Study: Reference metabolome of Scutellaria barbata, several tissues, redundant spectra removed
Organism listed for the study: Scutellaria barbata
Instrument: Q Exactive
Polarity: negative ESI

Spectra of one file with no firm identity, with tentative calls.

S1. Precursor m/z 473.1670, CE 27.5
59.0139 = 100 "C2H3O2-" | 71.0140 = 31 "C3H3O2-" | 73.0294 = 18 "C3H5O2-"
81.0333 = 20 | 88.0407 = 21 | 96.0092 = 17
101.0245 = 16 "C4H5O3-" | 128.0354 = 16 | 132.0311 = 11
134.0379 = 22 "C8H6O2-•" | 160.0170 = 40 | 175.0403 = 48 "C10H7O3-"
193.0507 = 32 "C10H9O4-" | 205.0289 = 98 | 207.1031 = 11 "C12H15O3-"
252.0293 = 74 | 323.1614 = 12 | 339.2046 = 11
429.1768 = 53 "C20H29O10- (loss of CO2)" | 438.1873 = 19 | 455.2145 = 12
473.1658 = 46 "C21H29O12- precursor"
Interpretation: Likely formula C21H30O12 ([M-H]-, ion C21H29O12-). (p = 0.89).
Structure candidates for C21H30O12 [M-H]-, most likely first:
6-Feruloylglucose 2,3,4-trihydroxy-3-methylbutylglycoside, COc1cc(C=CC(=O)OCC2OC(OCC(O)C(C)(O)CO)C(O)C(O)C2O)ccc1O (0.07)
CC(=O)OCC1OC(OC2C(CO)OC(OCc3ccccc3)C(O)C2O)C(O)C(O)C1O (0.06)
not listed (0.87)

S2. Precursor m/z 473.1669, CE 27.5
59.0139 = 27 "C2H3O2-" | 71.0139 = 14 "C3H3O2-" | 73.0295 = 5 "C3H5O2-"
85.0296 = 6 "C4H5O2-" | 89.0246 = 7 "C3H5O3-" | 101.0246 = 9 "C4H5O3-"
113.0247 = 5 "C5H5O3-" | 132.0219 = 19 | 134.0376 = 40 "C8H6O2-•"
149.0606 = 5 "C9H9O2-" | 160.0168 = 85 | 175.0402 = 100 "C10H7O3-"
176.0439 = 5 | 193.0508 = 47 "C10H9O4-" | 205.0287 = 4
235.0613 = 10 "C12H11O5-" | 473.1667 = 88 "C21H29O12- precursor"
Interpretation: Tentatively 6-Feruloylglucose 2,3,4-trihydroxy-3-methylbutylglycoside, COc1cc(C=CC(=O)OCC2OC(OCC(O)C(C)(O)CO)C(O)C(O)C2O)ccc1O or a related isomer (C21H30O12, [M-H]-). Class: Fatty Acyls. (p = 0.52).
Structure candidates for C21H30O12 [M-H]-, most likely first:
6-Feruloylglucose 2,3,4-trihydroxy-3-methylbutylglycoside, COc1cc(C=CC(=O)OCC2OC(OCC(O)C(C)(O)CO)C(O)C(O)C2O)ccc1O (0.07)
COc1cc(C=CC(=O)OCC2OC(OCC(C)(O)C(O)CO)C(O)C(O)C2O)ccc1O (in silico) (0.03)
not listed (0.90)

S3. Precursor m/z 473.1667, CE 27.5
59.0138 = 28 "C2H3O2-" | 71.0138 = 8 "C3H3O2-" | 73.0295 = 7 "C3H5O2-"
79.9574 = 24 | 80.9654 = 12 | 121.0296 = 8 "C7H5O2-"
122.0377 = 7 | 149.0246 = 13 "C8H5O3-" | 150.0324 = 82 "C8H6O3-•"
160.0166 = 11 | 165.0558 = 100 "C9H9O3-" | 175.0401 = 14 "C10H7O3-"
182.0222 = 21 "C8H6O5-•" | 193.0508 = 8 "C10H9O4-" | 195.0662 = 34 "C10H11O4-"
197.0455 = 32 "C9H9O5-" | 245.0127 = 52 | 269.0456 = 54
275.0234 = 25 | 393.1196 = 10 "C19H21O9- (loss of C2H8O3)" | 429.1773 = 17 "C20H29O10- (loss of CO2)"
455.2141 = 7
Interpretation: Likely formula C21H30O12 ([M-H]-, ion C21H29O12-). (p = 0.82)

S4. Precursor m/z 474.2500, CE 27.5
87.0452 = 100 "C4H7O2-" | 115.0402 = 12 "C5H7O3-"
Interpretation: Tentative composition C26H36NO7-. (p = 0.72)

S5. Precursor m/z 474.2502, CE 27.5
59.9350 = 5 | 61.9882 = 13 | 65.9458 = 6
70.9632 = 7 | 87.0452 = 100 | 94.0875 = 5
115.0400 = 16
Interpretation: Candidate ion formulas, none certain: C26H36NO7- 0.79. If C26H36NO7-: main product ions: 115.0400 C5H7O3-, 87.0452 C4H7O2-. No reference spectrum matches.

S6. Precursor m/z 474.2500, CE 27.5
87.0452 = 100 "C4H7O2-" | 115.0404 = 14 "C5H7O3-"
Interpretation: Tentative composition C26H36NO7-. (p = 0.57)

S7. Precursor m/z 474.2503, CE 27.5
70.0729 = 18 | 87.0452 = 100 "C4H7O2-" | 89.0361 = 5
110.9054 = 6 | 115.0404 = 14 "C5H7O3-" | 189.1286 = 9 "C13H17O-"
197.0284 = 9 | 253.2968 = 6 | 278.2207 = 13
311.1694 = 9
Interpretation: Tentative composition C26H36NO7-. (p = 0.57)

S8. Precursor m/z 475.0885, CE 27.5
59.0139 = 12 "C2H3O2-" | 71.0138 = 9 "C3H3O2-" | 85.0296 = 18 "C4H5O2-"
95.0140 = 5 "C5H3O2-" | 99.0089 = 7 "C4H3O3-" | 110.0010 = 4
113.0246 = 29 "C5H5O3-" | 165.9905 = 5 | 175.0248 = 6 "C6H7O6-"
284.0328 = 100 "C15H8O6-•" | 285.0363 = 5 | 299.0562 = 80 "C16H11O6-"
300.0589 = 5
Interpretation: Tentatively COc1ccc(-c2cc(=O)c3c(O)cc(O)cc3o2)cc1OC1OC(C(=O)O)C(O)C(O)C1O or a related isomer (C22H20O12, [M-H]-). Class: Flavonoids. (p = 0.51)

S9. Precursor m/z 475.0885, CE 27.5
59.0138 = 9 "C2H3O2-" | 71.0139 = 7 "C3H3O2-" | 85.0297 = 15 "C4H5O2-"
95.0141 = 5 "C5H3O2-" | 99.0086 = 7 "C4H3O3-" | 110.0012 = 23
113.0246 = 23 "C5H5O3-" | 137.9960 = 10 | 165.9909 = 17
175.0250 = 4 "C6H7O6-" | 212.0476 = 4 | 284.0331 = 89 "C15H8O6-•"
285.0363 = 7 | 299.0564 = 100 "C16H11O6-" | 300.0594 = 7
Interpretation: Tentatively COc1ccc(-c2cc(=O)c3c(O)cc(O)cc3o2)cc1OC1OC(C(=O)O)C(O)C(O)C1O or a related isomer (C22H20O12, [M-H]-). Class: Flavonoids. (p = 0.51)

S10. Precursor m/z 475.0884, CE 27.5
59.0139 = 5 "C2H3O2-" | 71.0139 = 4 "C3H3O2-" | 85.0296 = 7 "C4H5O2-"
110.0010 = 12 | 113.0247 = 14 "C5H5O3-" | 137.9962 = 5
165.9908 = 11 | 284.0329 = 33 "C15H8O6-•" | 299.0562 = 100 "C16H11O6-"
300.0596 = 6
Interpretation: Tentatively COc1ccc(-c2cc(=O)c3c(O)cc(O)cc3o2)cc1OC1OC(C(=O)O)C(O)C(O)C1O or a related isomer (C22H20O12, [M-H]-). (p = 0.51)

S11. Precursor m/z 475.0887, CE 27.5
59.0138 = 5 "C2H3O2-" | 71.0139 = 5 "C3H3O2-" | 85.0296 = 7 "C4H5O2-"
110.0011 = 14 | 113.0246 = 11 "C5H5O3-" | 137.9959 = 6
165.9908 = 12 | 284.0328 = 38 "C15H8O6-•" | 299.0562 = 100 "C16H11O6-"
300.0596 = 7
Interpretation: Tentatively COc1ccc(-c2cc(=O)c3c(O)cc(O)cc3o2)cc1OC1OC(C(=O)O)C(O)C(O)C1O or a related isomer (C22H20O12, [M-H]-). Class: Flavonoids. (p = 0.51)

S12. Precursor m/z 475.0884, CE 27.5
59.0139 = 5 "C2H3O2-" | 71.0139 = 4 "C3H3O2-" | 85.0296 = 7 "C4H5O2-"
110.0010 = 12 | 113.0247 = 14 "C5H5O3-" | 137.9962 = 5
165.9908 = 11 | 284.0329 = 33 "C15H8O6-•" | 299.0562 = 100 "C16H11O6-"
300.0596 = 6
Interpretation: Tentatively COc1ccc(-c2cc(=O)c3c(O)cc(O)cc3o2)cc1OC1OC(C(=O)O)C(O)C(O)C1O or a related isomer (C22H20O12, [M-H]-). (p = 0.51)

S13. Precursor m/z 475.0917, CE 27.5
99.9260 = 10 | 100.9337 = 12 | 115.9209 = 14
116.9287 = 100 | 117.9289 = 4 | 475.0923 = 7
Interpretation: Likely inorganic or metal-containing ion. (p = 0.80)

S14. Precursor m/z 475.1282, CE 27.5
58.9961 = 21 "C2H3S-" | 59.0139 = 20 "C2H3O2-" | 65.0033 = 6 "C4HO-"
71.0139 = 20 "C3H3O2-" | 73.0295 = 6 "C3H5O2-" | 85.0295 = 12 "C4H5O2-"
87.0088 = 26 "C3H3O3-" | 89.0244 = 7 "C3H5O3-" | 101.0244 = 12 "C4H5O3-"
102.9861 = 97 "C3H3O2S-" | 113.0246 = 18 "C5H5O3-" | 161.0246 = 14 "C9H5O3-"
161.0453 = 11 "C6H9O5-" | 177.0560 = 12 "C10H9O3-" | 209.0278 = 14 "C10H9O3S-"
210.0364 = 10 | 225.0593 = 31 "C11H13O3S-" | 249.0621 = 15 "C9H13O8-"
283.0495 = 100 "C9H15O8S-" | 285.0407 = 62 | 299.0202 = 40
300.0262 = 5
Interpretation: Likely formula C20H28O11S ([M-H]-, ion C20H27O11S-). (p = 0.82).
Structure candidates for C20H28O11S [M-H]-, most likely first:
COc1cc(C=CCSCC(OC2OC(CO)C(O)C(O)C2O)C(=O)O)cc(OC)c1O (in silico) (0.16)
not listed (0.84)

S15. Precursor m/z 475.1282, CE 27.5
58.9961 = 21 "C2H3S-" | 59.0139 = 20 "C2H3O2-" | 65.0033 = 6 "C4HO-"
71.0139 = 20 "C3H3O2-" | 73.0295 = 6 "C3H5O2-" | 85.0295 = 12 "C4H5O2-"
87.0088 = 26 "C3H3O3-" | 89.0244 = 7 "C3H5O3-" | 101.0244 = 12 "C4H5O3-"
102.9861 = 97 "C3H3O2S-" | 113.0246 = 18 "C5H5O3-" | 161.0246 = 14 "C9H5O3-"
161.0453 = 11 "C6H9O5-" | 177.0560 = 12 "C10H9O3-" | 209.0278 = 14 "C10H9O3S-"
210.0364 = 10 | 225.0593 = 31 "C11H13O3S-" | 249.0621 = 15 "C9H13O8-"
283.0495 = 100 "C9H15O8S-" | 285.0407 = 62 | 299.0202 = 40
300.0262 = 5
Interpretation: Likely formula C20H28O11S ([M-H]-, ion C20H27O11S-). (p = 0.82).
Structure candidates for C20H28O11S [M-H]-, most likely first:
COc1cc(C=CCSCC(OC2OC(CO)C(O)C(O)C2O)C(=O)O)cc(OC)c1O (in silico) (0.16)
not listed (0.84)
